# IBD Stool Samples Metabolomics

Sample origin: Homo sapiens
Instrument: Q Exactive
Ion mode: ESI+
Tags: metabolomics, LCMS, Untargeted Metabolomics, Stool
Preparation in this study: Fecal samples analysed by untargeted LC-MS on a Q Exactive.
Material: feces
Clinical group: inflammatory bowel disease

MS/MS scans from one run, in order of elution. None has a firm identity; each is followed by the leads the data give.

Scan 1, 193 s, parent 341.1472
60.9074|2 87.0441|5[C4H7O2+] 91.8894|4 98.9749|2 126.0915|4[C7H12NO+] 136.0131|2 146.0580|5[C7H9NNaO+] 147.0656|5[C6H11O4+] 151.9449|2 180.0481|3 187.2374|2 202.0844|33[C10H13NNaO2+] 217.0711|42[C10H12NNaO3+•] 218.0745|6 227.2247|2 245.7726|2 281.1628|4 295.1429|2[C16H20N2NaO2+] 311.1017|5[C15H16N2NaO4+] 313.1530|3[C16H22N2NaO3+] 323.1371|2[C17H20N2NaO3+] 325.1521|14 341.1472|100[precursor]
Interpretation: Tentative composition C17H22N2NaO4+. This scan alone may not settle the call.

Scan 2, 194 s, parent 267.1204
55.0184|9[C3H3O+] 73.0287|5[C3H5O2+] 91.8897|3 101.0235|18[C4H5O3+] 107.0857|3[C8H11+] 121.0649|5[C8H9O+] 145.1015|4[C11H13+] 147.0808|4[C10H11O+] 149.0963|41[C10H13O+] 150.0999|3 153.0549|6[C8H9O3+] 163.1121|7[C11H15O+] 165.0549|26[C9H9O3+] 175.1122|4[C12H15O+] 185.0968|4 187.1120|3 189.0915|14[C12H13O2+] 190.0949|3 193.0499|4 203.1072|34 204.1107|7 207.1021|29[C12H15O3+] 208.1055|3 211.0607|7 221.1174|18 231.1017|18 249.1121|12 267.1211|100[precursor]
Interpretation: Tentative composition C12H20NaO5+. Another ion of the same compound would help confirm this.

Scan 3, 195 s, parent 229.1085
91.8894|1 93.0700|1 95.0856|1 100.1122|1 147.1170|1 159.0919|2[C10H11N2+] 186.1030|46[C11H12N3+] 187.1064|7 193.1230|1 201.1141|5[C11H13N4+] 229.1086|100[precursor]
Interpretation: Likely formula C12H12N4O ([M+H]+, ion C12H13N4O+).
Ranked candidates for C12H12N4O [M+H]+: CC1(C)CC2(C)OC(=N)C1(C#N)C2(C#N)C#N: 0.39 | other: 0.61

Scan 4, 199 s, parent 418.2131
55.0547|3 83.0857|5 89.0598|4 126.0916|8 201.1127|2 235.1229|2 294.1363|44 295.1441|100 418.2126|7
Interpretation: Ranked ion formulas (unconfirmed): C25H28N3O3+ (92% of fragment height). Top candidate: [M+H]+ of C25H27N3O3. Under C25H28N3O3+: fragments: 295.1441 C18H19N2O2+, 126.0916 C7H12NO+, 83.0857 C6H11+. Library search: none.

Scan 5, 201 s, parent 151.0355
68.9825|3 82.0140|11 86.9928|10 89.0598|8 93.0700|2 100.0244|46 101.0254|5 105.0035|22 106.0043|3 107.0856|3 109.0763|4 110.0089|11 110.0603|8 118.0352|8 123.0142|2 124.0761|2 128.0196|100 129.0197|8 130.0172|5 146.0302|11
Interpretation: Reads as magnesium adduct ion (MgC5H7N2O2+).

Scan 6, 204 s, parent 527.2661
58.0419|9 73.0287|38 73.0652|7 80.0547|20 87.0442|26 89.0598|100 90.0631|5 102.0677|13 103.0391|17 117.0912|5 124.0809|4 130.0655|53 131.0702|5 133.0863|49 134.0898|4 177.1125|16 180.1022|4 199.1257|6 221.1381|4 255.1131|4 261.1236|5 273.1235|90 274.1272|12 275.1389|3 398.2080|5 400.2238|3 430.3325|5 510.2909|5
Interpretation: By mass alone: 133.0863 C6H13O3+, 130.0655 C9H8N+, 117.0912 C6H13O2+, 103.0391 C4H7O3+, 89.0598 C4H9O2+, 87.0442 C4H7O2+, 73.0652 C4H9O+, 73.0287 C3H5O2+. Often a marker: 133.0863 (polyethylene glycol unit), 130.0655 (indole methylene), 89.0598 (polyethylene glycol unit); isomers are possible. Formula: undetermined. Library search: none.

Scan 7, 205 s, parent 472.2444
89.0598|3 124.0759|5[C7H10NO+] 168.0658|5[C8H10NO3+] 180.1022|100[C10H14NO2+] 181.1055|10 303.1705|23[C17H23N2O3+] 304.1736|5 347.1604|30[C18H23N2O5+] 348.1638|5
Interpretation: Tentative composition C25H34N3O6+. This scan alone may not settle the call.

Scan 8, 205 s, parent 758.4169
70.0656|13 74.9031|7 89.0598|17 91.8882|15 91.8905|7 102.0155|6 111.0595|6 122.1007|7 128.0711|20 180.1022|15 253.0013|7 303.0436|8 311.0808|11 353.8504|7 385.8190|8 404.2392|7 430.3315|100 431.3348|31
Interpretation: By mass alone: 128.0711 C6H10NO2+, 89.0598 C4H9O2+, 70.0656 C4H8N+. Often a marker: 89.0598 (polyethylene glycol unit); isomers are possible. Formula: undetermined. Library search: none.

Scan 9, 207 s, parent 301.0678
61.0111|6[C2H5S+] 81.0700|2 89.0420|100[C4H9S+] 90.0453|5 106.0687|20[C4H12NS+] 120.0448|3 124.0759|8[C7H10NO+] 133.0864|3 136.0397|6[C7H6NO2+] 148.0253|3 154.0501|54[C7H8NO3+] 155.0536|4 180.1022|37[C10H14NO2+] 196.0071|7[C8H6NO3S+] 207.0589|4 221.1538|3 234.0502|2 235.0536|31[C11H11N2O2S+] 236.0570|4 253.0642|46[C11H13N2O3S+] 254.0675|5 267.1229|2 283.1750|3 301.0680|6[precursor]
Interpretation: Likely formula C12H16N2O3S2 ([M+H]+, ion C12H17N2O3S2+).

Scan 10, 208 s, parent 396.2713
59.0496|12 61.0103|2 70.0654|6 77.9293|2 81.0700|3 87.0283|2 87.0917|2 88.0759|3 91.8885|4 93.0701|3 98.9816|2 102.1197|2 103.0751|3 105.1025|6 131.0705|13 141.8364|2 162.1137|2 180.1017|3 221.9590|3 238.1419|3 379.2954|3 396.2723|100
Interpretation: By mass alone: 131.0705 C6H11O3+, 105.1025 C4H13N2O+, 103.0751 C5H11O2+, 93.0701 C7H9+, 88.0759 C4H10NO+, 87.0917 C4H11N2+, 81.0700 C6H9+, 70.0654 C4H8N+, 59.0496 C3H7O+. Often a marker: 70.0654 (proline immonium); isomers are possible. Formula: undetermined. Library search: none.

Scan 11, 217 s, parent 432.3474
84.0809|5[C5H10N+] 112.0759|27[C6H10NO+] 124.1124|3 161.1327|3 255.2106|2 273.2215|3 414.3369|100[C27H44NO2+] 415.3404|33 416.3434|2
Interpretation: [M+H]+ of C27H45NO3; a weak lead is CC1CNC2C(C)C3C(CC4C5CCC6CC(O)CCC6(C)C5CCC43C)OC2(O)C1 or something close to it.
Ranked candidates for C27H45NO3 [M+H]+: CC1CNC2C(C)C3C(CC4C5CCC6CC(O)CCC6(C)C5CCC43C)OC2(O)C1: 0.35 | CC1CNC2(CC1O)OC1CC3C4CCC5CC(O)CCC5(C)C4CCC3(C)C1C2C: 0.06 | Peimine, CC1CCC2N(C1)CC1C3CC4C(CC(O)C5CC(O)CCC54C)C3CCC1C2(C)O: 0.03 | other: 0.56

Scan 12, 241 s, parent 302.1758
69.0703|3[C5H9+] 84.0809|3[C5H10N+] 86.0965|16[C5H12N+] 112.0759|25[C6H10NO+] 113.0792|2 123.0443|29[C7H7O2+] 124.0478|2 124.0760|7[C7H10NO+] 138.0918|4[C8H12NO+] 148.0761|4[C9H10NO+] 149.0601|4[C9H9O2+] 164.1072|2 166.0865|8[C9H12NO2+] 171.0804|2[C12H11O+] 175.0758|1 179.1309|9[C11H17NO+•] 180.1023|17[C10H14NO2+] 180.1396|3 189.0914|3[C12H13O2+] 199.0756|2[C13H11O2+] 215.1184|2 217.0860|3[C13H13O3+] 230.1413|3 243.1493|53 244.1530|4 285.1603|2 287.1391|3 302.1755|100[precursor]
Interpretation: Likely formula C18H23NO3 ([M+H]+, ion C18H24NO3+).
Ranked candidates for C18H23NO3 [M+H]+: O=C(C=CC=CCCc1ccc(O)c(O)c1)N1CCCCC1 (in silico): 0.17 | other: 0.83

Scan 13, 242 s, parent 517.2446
81.0337|49[C5H5O+] 89.0598|21[C4H9O2+] 95.0492|98[C6H7O+] 107.0492|21[C7H7O+] 119.0858|23[C9H11+] 133.1015|21[C10H13+] 135.1172|25[C10H15+] 145.0652|23[C10H9O+] 145.1015|20[C11H13+] 157.1014|22[C12H13+] 159.0806|22[C11H11O+] 159.1170|18[C12H15+] 171.0808|21[C12H11O+] 171.1169|25[C13H15+] 173.0965|30[C12H13O+] 177.0913|28[C11H13O2+] 185.0966|100[C13H13O+] 187.1120|26[C13H15O+] 199.1123|37[C14H15O+] 211.1122|19[C15H15O+] 223.1120|19[C16H15O+] 237.1276|27[C17H17O+] 245.1174|65[C15H17O3+] 249.1263|19 283.1331|24[C18H19O3+] 333.1855|21[C23H25O2+] 351.1960|24[C23H27O3+] 379.1900|21[C24H27O4+]
Interpretation: Likely formula C28H36O9 ([M+H]+, ion C28H37O9+).

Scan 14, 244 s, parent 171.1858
72.0447|5 72.0811|11[C4H10N+] 83.0857|3 86.0966|7[C5H12N+] 88.9527|5 89.0711|9 100.1122|100[C6H14N+] 101.1155|7 109.1013|2 111.0806|2 113.1076|15[C6H13N2+] 128.1437|5[C8H18N+] 141.1391|4 142.1468|66 143.1499|6 148.9773|3 150.0144|3 154.1228|3 171.1858|17[precursor]
Interpretation: Likely formula C10H22N2 ([M+H]+, ion C10H23N2+).
Ranked candidates for C10H22N2 [M+H]+: N,N,N',N'-tetraethylethene-1,2-diamine, CCN(C=CN(CC)CC)CC: 0.17 | other: 0.83

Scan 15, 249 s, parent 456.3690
81.0701|10[C6H9+] 95.0856|12[C7H11+] 107.0857|9[C8H11+] 109.1013|7[C8H13+] 111.0807|11[C7H11O+] 113.0961|6[C7H13O+] 119.0858|7[C9H11+] 121.1016|7[C9H13+] 129.0913|35[C7H13O2+] 135.1173|10[C10H15+] 145.1015|11[C11H13+] 147.1172|8[C11H15+] 159.1169|9[C12H15+] 161.1326|9[C12H17+] 173.1329|7[C13H17+] 213.1642|11[C16H21+] 227.1796|9[C17H23+] 239.1795|7[C18H23+] 241.1947|8[C18H25+] 253.1955|14 323.2738|12[C24H35+] 349.2893|15 367.2999|19[C26H39O+] 368.3028|8 385.3104|100[C26H41O2+] 386.3139|31 403.3210|29[C26H43O3+] 404.3243|10
Interpretation: [M+NH4]+ of C26H46O5; a weak lead is CC(O)C(O)CCC(C)C1CCC2C3C(O)CC4CC(O)CCC4(C)C3CC(O)C12C or something close to it.
Ranked candidates for C26H46O5 [M+NH4]+: CC(O)C(O)CCC(C)C1CCC2C3C(O)CC4CC(O)CCC4(C)C3CC(O)C12C: 0.22 | CC(CCC(O)CCO)C1CCC2C3C(O)CC4CC(O)CCC4(C)C3CC(O)C12C: 0.13 | other: 0.65

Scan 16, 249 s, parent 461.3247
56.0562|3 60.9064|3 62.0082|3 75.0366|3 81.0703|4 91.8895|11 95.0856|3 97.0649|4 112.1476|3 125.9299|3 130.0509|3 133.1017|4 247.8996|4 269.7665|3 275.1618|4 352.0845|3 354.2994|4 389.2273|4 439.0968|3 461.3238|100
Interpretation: By mass alone: 133.1017 C10H13+, 97.0649 C6H9O+, 95.0856 C7H11+, 81.0703 C6H9+. Formula: undetermined. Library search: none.

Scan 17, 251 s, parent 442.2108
69.0703|4[C5H9+] 81.0701|6[C6H9+] 83.0856|4[C6H11+] 85.0649|4[C5H9O+] 95.0856|8[C7H11+] 99.0806|4[C6H11O+] 107.0858|3[C8H11+] 109.1013|3[C8H13+] 119.0858|3[C9H11+] 121.1015|3[C9H13+] 130.0655|11[C9H8N+] 133.1017|4[C10H13+] 146.0580|11[C7H9NNaO+] 147.0658|9 161.1322|3[C12H17+] 188.0685|21[C9H11NNaO2+] 189.0768|12[C9H12NNaO2+•] 202.0845|59[C10H13NNaO2+] 203.0880|7 221.0656|3 281.1627|4[C16H22N2NaO+] 313.1524|31[C16H22N2NaO3+] 317.1263|52[C18H18N2NaO2+] 318.1305|12 325.1526|26[C17H22N2NaO3+] 326.1555|5 371.2576|3 442.2105|100[precursor]
Interpretation: Likely formula C25H29N3O3 ([M+Na]+, ion C25H29N3NaO3+).

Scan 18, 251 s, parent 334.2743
55.0547|1 57.0704|1 67.0546|1 69.0703|1[C5H9+] 71.0859|1 80.0497|23[C5H6N+] 81.0530|1 81.0701|1 83.0856|1[C6H11+] 93.0698|1 95.0857|1 97.0649|1 97.1012|1 135.1171|1 334.2743|100[precursor]
Interpretation: [M]+ of C21H36NO2; probably 16-pyridin-1-ium-1-ylhexadecanoic acid, O=C(O)CCCCCCCCCCCCCCC[n+]1ccccc1 or a near isomer.
Ranked candidates for C21H36NO2 [M]+: 16-pyridin-1-ium-1-ylhexadecanoic acid, O=C(O)CCCCCCCCCCCCCCC[n+]1ccccc1: 0.73 | other: 0.27

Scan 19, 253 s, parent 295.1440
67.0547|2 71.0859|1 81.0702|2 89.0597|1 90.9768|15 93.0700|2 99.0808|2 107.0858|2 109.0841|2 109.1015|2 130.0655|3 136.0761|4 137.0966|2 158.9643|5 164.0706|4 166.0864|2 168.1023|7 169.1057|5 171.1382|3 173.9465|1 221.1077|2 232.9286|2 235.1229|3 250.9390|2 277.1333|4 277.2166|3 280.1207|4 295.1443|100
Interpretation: Precursor loses H2O to 277.1333, C2H4O2 to 235.1229. By mass alone: 171.1382 C10H19O2+, 168.1023 C9H14NO2+, 137.0966 C9H13O+, 136.0761 C8H10NO+, 130.0655 C9H8N+, 109.1015 C8H13+, 107.0858 C8H11+, 99.0808 C6H11O+, 93.0700 C7H9+, 89.0597 C4H9O2+, 81.0702 C6H9+, 71.0859 C5H11+, 67.0547 C5H7+. Often a marker: 136.0761 (tyrosine immonium), 130.0655 (indole methylene); isomers are possible. Formula: undetermined. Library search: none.
